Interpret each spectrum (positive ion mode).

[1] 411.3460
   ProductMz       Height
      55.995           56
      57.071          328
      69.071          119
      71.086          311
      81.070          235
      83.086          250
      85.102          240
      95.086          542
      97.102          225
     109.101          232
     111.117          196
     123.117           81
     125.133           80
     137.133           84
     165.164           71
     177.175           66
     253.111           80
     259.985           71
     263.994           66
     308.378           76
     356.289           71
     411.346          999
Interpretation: Ion formula probably C25H47O4+. Retention 45 s.
Peaks: 57.071 C4H9+; 69.071 C5H9+; 71.086 C5H11+; 81.070 C6H9+; 83.086 C6H11+; 85.102 C6H13+; 95.086 C7H11+; 97.102 C7H13+; 109.101 C8H13+; 111.117 C8H15+; 123.117 C9H15+; 125.133 C9H17+; 137.133 C10H17+; 165.164 C12H21+; 411.346 C25H47O4+ (precursor)

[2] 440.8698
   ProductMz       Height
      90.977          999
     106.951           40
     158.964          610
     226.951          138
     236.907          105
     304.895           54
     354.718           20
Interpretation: Likely inorganic or metal-containing ion. Estimated probability 0.80. Retention 107 s.

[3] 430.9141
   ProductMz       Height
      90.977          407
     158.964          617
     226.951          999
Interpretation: Likely inorganic or metal-containing ion. Estimated probability 0.80. Retention 107 s.

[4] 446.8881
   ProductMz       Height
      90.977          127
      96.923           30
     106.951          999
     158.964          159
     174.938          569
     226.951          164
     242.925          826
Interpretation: Likely inorganic or metal-containing ion. Estimated probability 0.80. Retention 107 s.

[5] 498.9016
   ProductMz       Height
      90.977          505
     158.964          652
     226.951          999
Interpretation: Probably not a sample metabolite as such: salt cluster ion, C7H3O10F6Na6+. Estimated probability 0.96. Retention 107 s.

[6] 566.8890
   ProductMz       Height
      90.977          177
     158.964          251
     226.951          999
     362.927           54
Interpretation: Likely inorganic or metal-containing ion. Estimated probability 0.80. Retention 107 s.

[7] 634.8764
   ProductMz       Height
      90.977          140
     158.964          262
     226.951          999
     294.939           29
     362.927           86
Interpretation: Likely inorganic or metal-containing ion. Estimated probability 0.80. Retention 107 s.

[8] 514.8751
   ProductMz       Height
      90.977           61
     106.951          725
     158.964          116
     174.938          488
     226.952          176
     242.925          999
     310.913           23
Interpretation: Likely inorganic or metal-containing ion. Estimated probability 0.80. Retention 108 s.

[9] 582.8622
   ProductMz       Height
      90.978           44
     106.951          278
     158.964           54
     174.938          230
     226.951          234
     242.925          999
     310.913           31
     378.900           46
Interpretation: Likely inorganic or metal-containing ion. Estimated probability 0.80. Retention 108 s.

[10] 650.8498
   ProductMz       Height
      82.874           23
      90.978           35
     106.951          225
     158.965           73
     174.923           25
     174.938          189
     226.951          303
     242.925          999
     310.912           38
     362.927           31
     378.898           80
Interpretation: Likely inorganic or metal-containing ion. Estimated probability 0.80. Retention 108 s.

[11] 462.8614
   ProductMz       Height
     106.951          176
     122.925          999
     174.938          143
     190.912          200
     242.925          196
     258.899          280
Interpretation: Likely inorganic or metal-containing ion. Estimated probability 0.80. Retention 108 s.

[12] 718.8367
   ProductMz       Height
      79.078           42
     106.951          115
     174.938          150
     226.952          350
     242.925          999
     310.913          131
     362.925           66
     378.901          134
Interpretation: Probably not a sample metabolite as such: salt cluster ion, C10H10O20Na10K+. Estimated probability 0.83. Retention 108 s.

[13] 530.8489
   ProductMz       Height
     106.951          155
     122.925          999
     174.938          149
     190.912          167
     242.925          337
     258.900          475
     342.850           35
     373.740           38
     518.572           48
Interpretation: Likely inorganic or metal-containing ion. Estimated probability 0.80. Retention 108 s.

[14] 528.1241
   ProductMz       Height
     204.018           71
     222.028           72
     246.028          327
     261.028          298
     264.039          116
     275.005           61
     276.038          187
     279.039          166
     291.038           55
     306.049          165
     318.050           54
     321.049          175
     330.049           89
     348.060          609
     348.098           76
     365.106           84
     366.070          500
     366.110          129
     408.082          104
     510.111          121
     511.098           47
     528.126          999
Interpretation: Losses from the precursor: C6H10O5 to 366.070, C12H20O10 to 204.018. Ranked ion formulas (unconfirmed): C24H22N3O11+ (96% of fragment height). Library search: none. Retention 111 s.

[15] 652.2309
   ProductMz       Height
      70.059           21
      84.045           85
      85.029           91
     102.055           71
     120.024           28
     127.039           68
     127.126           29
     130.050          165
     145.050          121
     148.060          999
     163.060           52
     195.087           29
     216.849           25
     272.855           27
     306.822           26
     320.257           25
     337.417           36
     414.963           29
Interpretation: Low-mass fragments fit 130.050 C5H8NO3+, 102.055 C4H8NO2+, 85.029 C4H5O2+, 84.045 C4H6NO+. Ranked ion formulas (unconfirmed): C23H42NO20+ (72% of fragment height). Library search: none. Retention 111 s.

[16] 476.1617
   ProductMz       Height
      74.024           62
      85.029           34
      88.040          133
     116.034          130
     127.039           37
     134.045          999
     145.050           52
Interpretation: Composition C16H30NO15+; not identified further. This scan alone may not settle the call. Estimated probability 0.95. Retention 111 s.
Peaks: 145.050 C6H9O4+

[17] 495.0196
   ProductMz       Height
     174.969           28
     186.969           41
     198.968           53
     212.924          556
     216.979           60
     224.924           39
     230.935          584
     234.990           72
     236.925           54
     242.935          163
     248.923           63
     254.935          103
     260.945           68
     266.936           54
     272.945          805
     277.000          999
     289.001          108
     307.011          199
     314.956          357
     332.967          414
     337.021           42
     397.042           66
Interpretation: Likely inorganic or metal-containing ion. Estimated probability 0.80. Retention 112 s.

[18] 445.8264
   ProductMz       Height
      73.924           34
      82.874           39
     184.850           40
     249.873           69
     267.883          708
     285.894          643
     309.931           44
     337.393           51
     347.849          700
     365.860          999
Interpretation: Likely inorganic or metal-containing ion. Estimated probability 0.80. Retention 114 s.

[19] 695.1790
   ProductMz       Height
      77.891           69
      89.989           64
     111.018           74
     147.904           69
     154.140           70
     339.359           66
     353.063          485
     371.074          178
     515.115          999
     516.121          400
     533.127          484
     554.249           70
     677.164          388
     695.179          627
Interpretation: Losses from the precursor: C6H10O5 to 533.127, C6H12O6 to 515.115, C12H20O10 to 371.074. No formula scored well. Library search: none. Retention 120 s.

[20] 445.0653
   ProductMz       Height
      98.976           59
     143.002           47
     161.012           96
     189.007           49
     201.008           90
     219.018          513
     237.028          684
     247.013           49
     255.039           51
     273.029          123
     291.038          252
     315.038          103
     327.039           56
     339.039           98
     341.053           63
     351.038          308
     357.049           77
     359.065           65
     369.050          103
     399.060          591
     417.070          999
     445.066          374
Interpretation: Likely metal adduct ion. Estimated probability 0.63. Retention 185 s.

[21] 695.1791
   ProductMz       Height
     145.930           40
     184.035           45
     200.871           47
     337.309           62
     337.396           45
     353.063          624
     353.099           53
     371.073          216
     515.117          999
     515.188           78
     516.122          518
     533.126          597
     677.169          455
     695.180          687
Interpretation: Ion formula probably C29H36NaO18+. Estimated probability 0.60. Retention 192 s.
Peaks: 353.063 C17H14NaO7+; 353.099 C18H18NaO6+; 515.117 C23H24NaO12+; 533.126 C23H26NaO13+; 677.169 C29H34NaO17+ (H2O lost); 695.180 C29H36NaO18+ (precursor)

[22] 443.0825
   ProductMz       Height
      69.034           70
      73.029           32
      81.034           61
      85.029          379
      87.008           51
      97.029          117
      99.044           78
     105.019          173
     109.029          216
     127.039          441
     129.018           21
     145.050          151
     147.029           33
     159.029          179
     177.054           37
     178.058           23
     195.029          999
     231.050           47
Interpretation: Tentatively O=C(O)CC(=O)OCC1OC(Oc2cc(O)c(O)c3oc(=O)ccc23)C(O)C(O)C1O or a related isomer (C18H18O13, [M+H]+). Estimated probability 0.51. Retention 209 s.
Chance of each structure for C18H18O13 [M+H]+: O=C(O)CC(=O)OCC1OC(Oc2cc(O)c(O)c3oc(=O)ccc23)C(O)C(O)C1O, p=0.13; O=C(O)CC(=O)OCC1OC(Oc2coc3cc(O)cc(O)c3c2=O)C(O)C(O)C1O (in silico), p=0.05; not listed, p=0.82
Peaks: 69.034 C4H5O+; 81.034 C5H5O+; 85.029 C4H5O2+; 87.008 C3H3O3+; 97.029 C5H5O2+; 99.044 C5H7O2+; 105.019 C3H5O4+; 109.029 C6H5O2+; 127.039 C6H7O3+; 145.050 C6H9O4+; 159.029 C6H7O5+; 195.029 C9H7O5+; 231.050 C9H11O7+

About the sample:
Organism or sample type: Oxalis triangularis
Instrument: Orbitrap Fusion
Material: leaf
Setting: botanical garden, adult live plants
Data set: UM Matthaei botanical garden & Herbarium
